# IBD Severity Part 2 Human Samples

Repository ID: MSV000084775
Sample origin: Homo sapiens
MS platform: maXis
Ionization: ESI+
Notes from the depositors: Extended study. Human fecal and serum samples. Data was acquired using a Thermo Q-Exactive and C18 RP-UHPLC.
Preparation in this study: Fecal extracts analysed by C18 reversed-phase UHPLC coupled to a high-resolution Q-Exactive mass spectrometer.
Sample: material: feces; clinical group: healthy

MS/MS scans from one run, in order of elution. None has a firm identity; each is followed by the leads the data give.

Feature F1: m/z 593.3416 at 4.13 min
strong (>30%): 343.166 344.173 [C22H22N3O+] 345.178
medium (5-30%): 346.182 468.250 469.255 [C28H37O6+] 470.264 593.334 [C33H45N4O6+ precursor]
weak (<5%): 471.269
Identity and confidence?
Likely formula C33H44N4O6 ([M+H]+, ion C33H45N4O6+). Likely class: Tetrapyrroles and derivatives. Confidence 0.88.
Chance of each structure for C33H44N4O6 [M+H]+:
- 12% CCC1=C(C)C(=O)NC1CC1=NC(=Cc2[nH]c(CC3NC(=O)C(CC)C3C)c(C)c2CCC(=O)O)C(CCC(=O)O)=C1C (in silico)
- 4% CCC=C(C)C(Cc1[nH]c(C=C2N=C(CC3NC(=O)C(C)=C3CC)C(C)=C2CCC(=O)O)c(CCC(=O)O)c1C)NC=O
- 84% other

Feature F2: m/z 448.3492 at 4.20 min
strong (>30%): 128.071 [C6H10NO2+] 430.331 [C27H44NO3+] 431.335
medium (5-30%): 100.076 [C5H10NO+] 161.133 [C12H17+] 432.337
weak (<5%): 255.211 [C19H27+] 273.222 [C19H29O+]
What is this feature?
Ion formula probably C27H46NO4+. A better scan would help confirm this. Confidence 0.71.

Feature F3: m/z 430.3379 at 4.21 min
strong (>30%): 128.071 [C6H10NO2+]
medium (5-30%): 95.085 [C7H11+] 99.068 100.074 [C5H10NO+] 140.108 147.114 [C11H15+] 156.103 180.103 [C10H14NO2+] 273.221 [C19H29O+] 331.077 365.187 389.195 412.323 [C27H42NO2+]
Best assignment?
Ion formula probably C27H44NO3+. A better scan would help confirm this. Confidence 0.75.

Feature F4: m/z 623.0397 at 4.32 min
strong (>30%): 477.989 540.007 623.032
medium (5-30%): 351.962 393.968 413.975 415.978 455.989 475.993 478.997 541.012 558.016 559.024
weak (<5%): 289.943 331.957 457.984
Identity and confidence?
Likely inorganic or metal-containing ion. A better scan would help confirm this. Confidence 0.77.

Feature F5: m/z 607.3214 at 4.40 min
strong (>30%): 180.102 [C10H14NO2+] 303.171
medium (5-30%): 124.079 181.106 301.157 [C22H21O+] 304.173 315.138 [C22H19O2+]
weak (<5%): 232.098 286.028 330.148 [C22H20NO2+] 484.242 574.211
Annotation?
Likely formula C33H42N4O7 ([M+H]+, ion C33H43N4O7+). Likely class: Tetrapyrroles and derivatives. Confidence 0.88.

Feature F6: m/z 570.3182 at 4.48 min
strong (>30%): 412.321 510.288 [C27H44NO6S+] 570.310 [C29H48NO8S+ precursor]
medium (5-30%): 119.084 [C9H11+] 161.133 255.211 256.215 353.181 365.281 394.310 395.315 [C24H43O4+] 413.326 430.326 431.339 454.331 [C26H48NO3S+] 463.253 472.342 [C29H46NO4+] 492.289
Annotation?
Likely formula C29H47NO8S ([M+H]+, ion C29H48NO8S+). A better scan would help confirm this. Confidence 0.75.

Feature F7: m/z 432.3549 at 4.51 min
strong (>30%): 414.337 [C27H44NO2+] 415.340
medium (5-30%): 108.081 [C7H10N+] 112.075 [C6H10NO+] 121.100 [C9H13+] 124.111 [C8H14N+] 161.133 [C12H17+] 211.005 244.138 273.223 385.002
Which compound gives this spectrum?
Tentatively CC1CNC2C(C)C3C(CC4C5CCC6CC(O)CCC6(C)C5CCC43C)OC2(O)C1 or a related isomer (C27H45NO3, [M+H]+). Likely class: Steroids and steroid derivatives. Confidence 0.51.
Chance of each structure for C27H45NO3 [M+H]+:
- 35% CC1CNC2C(C)C3C(CC4C5CCC6CC(O)CCC6(C)C5CCC43C)OC2(O)C1
- 6% CC1CNC2(CC1O)OC1CC3C4CCC5CC(O)CCC5(C)C4CCC3(C)C1C2C
- 3% Peimine, CC1CCC2N(C1)CC1C3CC4C(CC(O)C5CC(O)CCC54C)C3CCC1C2(C)O
- 56% other

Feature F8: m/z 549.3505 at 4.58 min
strong (>30%): 299.176 300.184
medium (5-30%): 301.187 424.260 425.266 [C27H37O4+] 426.271 549.344 [C32H45N4O4+ precursor]
What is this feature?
Likely formula C32H44N4O4 ([M+H]+, ion C32H45N4O4+). Likely class: Tetrapyrroles and derivatives. A better scan would help confirm this. Confidence 0.83.

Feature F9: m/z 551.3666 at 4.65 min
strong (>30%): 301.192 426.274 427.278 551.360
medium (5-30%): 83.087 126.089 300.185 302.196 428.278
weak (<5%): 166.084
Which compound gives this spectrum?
Ion formula probably C32H47N4O4+. Confidence 0.50.

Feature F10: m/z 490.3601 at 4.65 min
strong (>30%): 161.132 [C12H17+] 273.221 [C19H29O+] 383.297 412.323 [C27H42NO2+] 430.333 [C27H44NO3+] 431.335
medium (5-30%): 121.065 [C8H9O+] 147.081 [C10H11O+] 164.109 165.092 [C10H13O2+] 179.106 [C11H15O2+] 255.211 [C19H27+] 256.215 274.228 384.302 413.322 [C24H45O5+] 472.343 [C29H46NO4+] 490.356 [C29H48NO5+ precursor]
Annotation?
Ion formula probably C29H48NO5+. A better scan would help confirm this. Confidence 0.71.
Chance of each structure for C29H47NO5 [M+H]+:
- 10% CC(=O)OC1CC(CO)CNC12OC1CC3C4CCC5CC(O)CCC5(C)C4CCC3(C)C1C2C (in silico)
- 90% other

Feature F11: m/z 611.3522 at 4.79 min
strong (>30%): 168.103 [C9H14NO2+] 293.185
medium (5-30%): 108.081 [C7H10N+] 150.091 [C9H12NO+] 151.095 162.922 166.085 [C9H12NO2+] 169.108 180.103 233.165 [C14H21N2O+] 275.176 276.171 291.168 [C16H23N2O3+] 294.190 483.515
weak (<5%): 392.880
Annotation?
Likely formula C33H46N4O7 ([M+H]+, ion C33H47N4O7+). Likely class: Tetrapyrroles and derivatives. Confidence 0.84.

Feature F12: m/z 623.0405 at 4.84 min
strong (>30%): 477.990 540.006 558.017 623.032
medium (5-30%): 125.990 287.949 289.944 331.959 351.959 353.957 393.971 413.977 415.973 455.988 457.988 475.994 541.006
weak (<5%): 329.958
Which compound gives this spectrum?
Likely inorganic or metal-containing ion. A better scan would help confirm this. Confidence 0.77.

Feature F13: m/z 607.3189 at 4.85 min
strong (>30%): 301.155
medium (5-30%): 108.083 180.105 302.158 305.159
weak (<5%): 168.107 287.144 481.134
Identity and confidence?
Ion formula probably C33H43N4O7+. A better scan would help confirm this. Confidence 0.59.

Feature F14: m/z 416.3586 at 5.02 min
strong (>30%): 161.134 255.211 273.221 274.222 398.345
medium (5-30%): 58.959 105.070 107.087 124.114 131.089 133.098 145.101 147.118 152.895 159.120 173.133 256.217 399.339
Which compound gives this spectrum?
Composition C27H46NO2+; not identified further.

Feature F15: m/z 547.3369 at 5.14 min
strong (>30%): 422.243
medium (5-30%): 255.149 [C16H19N2O+] 423.246
weak (<5%): 239.236 256.151 362.222 404.238 424.248 434.835 450.193
Annotation?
Likely formula C32H42N4O4 ([M+H]+, ion C32H43N4O4+). Likely class: Tetrapyrroles and derivatives. Confidence 0.80.

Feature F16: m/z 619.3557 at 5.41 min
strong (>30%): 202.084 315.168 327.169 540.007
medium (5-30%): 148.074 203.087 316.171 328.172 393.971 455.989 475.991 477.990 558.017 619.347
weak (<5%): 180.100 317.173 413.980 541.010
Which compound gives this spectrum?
[M+Na]+ of C33H48N4O6, probably Stercobilinogen, CCC1C(=O)NC(Cc2[nH]c(Cc3[nH]c(CC4NC(=O)C(C)C4CC)c(C)c3CCC(=O)O)c(CCC(=O)O)c2C)C1C. Confidence 0.71.
Chance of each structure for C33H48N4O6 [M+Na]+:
- 71% Stercobilinogen, CCC1C(=O)NC(Cc2[nH]c(Cc3[nH]c(CC4NC(=O)C(C)C4CC)c(C)c3CCC(=O)O)c(CCC(=O)O)c2C)C1C
- 29% other

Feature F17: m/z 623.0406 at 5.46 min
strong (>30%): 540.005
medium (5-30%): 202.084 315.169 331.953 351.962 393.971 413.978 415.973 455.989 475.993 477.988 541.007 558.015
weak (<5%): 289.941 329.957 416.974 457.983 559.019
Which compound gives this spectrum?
Likely inorganic or metal-containing ion. A better scan would help confirm this. Confidence 0.76.

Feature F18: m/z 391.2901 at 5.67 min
strong (>30%): 119.086 [C9H11+] 145.101 [C11H13+] 147.115 [C11H15+] 149.132 [C11H17+] 309.259 [C23H33+]
medium (5-30%): 95.085 [C7H11+] 107.086 [C8H11+] 121.101 [C9H13+] 133.100 [C10H13+] 159.117 [C12H15+] 187.146 [C14H19+] 199.148 [C15H19+] 201.162 [C15H21+] 213.164 [C16H21+] 215.184 227.180 [C17H23+] 310.267 355.266
Annotation?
Likely formula C24H38O4 ([M+H]+, ion C24H39O4+). Likely class: Steroids and steroid derivatives. A better scan would help confirm this. Confidence 0.83.
Chance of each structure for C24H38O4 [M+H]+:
- 30% Apocholic acid, CC(CCC(=O)O)C1CCC2=C3CCC4CC(O)CCC4(C)C3CC(O)C21C
- 6% CC(CCC(=O)O)C1CCC2C3CCC4CCCCC4(C)C3C(=O)C(O)C12C
- 5% 3beta-Hydroxy-11-oxo-5beta-cholan-24-oic Acid, CC(CCC(=O)O)C1CCC2C3CCC4CC(O)CCC4(C)C3C(=O)CC12C
- 3% 3a,7k-chenodeoxy-cholic-acid, CC(CCC(=O)O)C1CCC2C3C(=O)CC4CC(O)CCC4(C)C3CCC12C
- 56% other

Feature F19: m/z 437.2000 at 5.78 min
strong (>30%): 437.194 [C24H30NaO6+ precursor]
medium (5-30%): 208.033 289.083 [C17H14NaO3+] 305.102 [C16H17O6+] 306.111 321.058
weak (<5%): 136.049
Annotation?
Ion formula probably C24H30NaO6+. A better scan would help confirm this. Confidence 0.70.
Chance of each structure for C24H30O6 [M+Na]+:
- 10% Dimethyldibenzylidene sorbitol, Cc1ccc(C2OC3COC(c4ccc(C)c(C)c4)OC3C(C(O)CO)O2)cc1C
- 4% CCc1ccc(C2OC3COC(c4ccc(CC)cc4)OC3C(C(O)CO)O2)cc1
- 86% other

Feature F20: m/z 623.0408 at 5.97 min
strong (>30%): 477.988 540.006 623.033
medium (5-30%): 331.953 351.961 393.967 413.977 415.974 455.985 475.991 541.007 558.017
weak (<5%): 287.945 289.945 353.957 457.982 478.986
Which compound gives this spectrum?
Likely inorganic or metal-containing ion. A better scan would help confirm this. Confidence 0.75.

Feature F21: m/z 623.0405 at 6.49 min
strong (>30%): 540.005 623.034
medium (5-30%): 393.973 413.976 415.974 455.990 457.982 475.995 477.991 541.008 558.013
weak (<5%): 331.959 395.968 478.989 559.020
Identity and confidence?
Likely inorganic or metal-containing ion. A better scan would help confirm this. Confidence 0.75.

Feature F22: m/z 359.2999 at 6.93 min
strong (>30%): 81.070 [C6H9+] 93.070 [C7H9+] 95.086 [C7H11+] 107.085 [C8H11+] 109.101 [C8H13+] 121.100 [C9H13+] 135.117 [C10H15+] 149.133 [C11H17+] 163.148 [C12H19+]
medium (5-30%): 79.055 [C6H7+] 83.085 [C6H11+] 91.055 [C7H7+] 119.087 [C9H11+] 122.105 133.100 [C10H13+] 145.103 147.117 [C11H15+] 177.165 [C13H21+]
Which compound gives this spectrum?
Tentatively Lithocholic acid, CC(CCC(=O)O)C1CCC2C3CCC4CC(O)CCC4(C)C3CCC12C (C24H40O3, [M+H-H2O]+). Likely class: Steroids and steroid derivatives. Confidence 0.59.
Chance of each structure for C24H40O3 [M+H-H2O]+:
- 59% Lithocholic acid, CC(CCC(=O)O)C1CCC2C3CCC4CC(O)CCC4(C)C3CCC12C
- 4% CC(CCC(=O)O)C1CCC2C3CCC4CCCC(O)C4(C)C3CCC12C
- 3% 7alpha-Hydroxy-5beta-cholan-24-oic Acid, CC(CCC(=O)O)C1CCC2C3C(O)CC4CCCCC4(C)C3CCC12C
- 34% other

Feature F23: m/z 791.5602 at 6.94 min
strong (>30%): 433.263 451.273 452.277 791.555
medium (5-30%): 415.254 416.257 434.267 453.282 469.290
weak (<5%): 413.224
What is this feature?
Composition C48H80KO6+; not identified further. This ion alone may not settle the call.

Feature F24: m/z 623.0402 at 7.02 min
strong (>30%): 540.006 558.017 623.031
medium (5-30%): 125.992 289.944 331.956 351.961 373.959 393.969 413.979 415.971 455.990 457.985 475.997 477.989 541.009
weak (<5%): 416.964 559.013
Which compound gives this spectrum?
Likely inorganic or metal-containing ion. A better scan would help confirm this. Confidence 0.77.

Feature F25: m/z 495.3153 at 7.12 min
strong (>30%): 98.985 [H4O4P+] 155.010
medium (5-30%): 81.068 [C6H9+] 173.021 229.047
weak (<5%): 109.099 [C8H13+] 431.242 449.249
Annotation?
Likely formula C24H47O8P ([M+H]+, ion C24H48O8P+). Likely class: Glycerophospholipids. Confidence 0.98.
